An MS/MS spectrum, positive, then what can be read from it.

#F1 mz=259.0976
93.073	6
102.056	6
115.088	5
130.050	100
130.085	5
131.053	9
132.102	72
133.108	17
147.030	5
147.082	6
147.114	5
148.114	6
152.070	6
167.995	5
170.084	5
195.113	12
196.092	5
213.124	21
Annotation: The ion at 130.050 would be the monomer if this is a proton-bound dimer. Fragments with one fitting formula: 115.088 C5H11N2O+, 102.056 C4H8NO2+. No confident formula. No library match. RT = 420 s

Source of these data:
Sample origin: Pseudomonas aeruginosa
Instrument: maXis
Study design: Pseudomonas aeruginosa PAO1 and a phzF2 transposon mutant were profiled by LC-MS/MS to see how the insertion changes specialized metabolite production. Mutant cultures were also supplemented with individual compounds (e.g. phenazines, quorum sensing signals) to test rescue, and the design relates to interkingdom interactions.
Preparation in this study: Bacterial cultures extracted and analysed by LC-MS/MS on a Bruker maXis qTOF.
Sample metadata: treatment: pyocyanin; genotype: phzF2 transposon insertion mutant; strain: PAO1 phzF2 transposon mutant
Dataset: Paeruginosa PAO1 - PhzF2 metabolomics
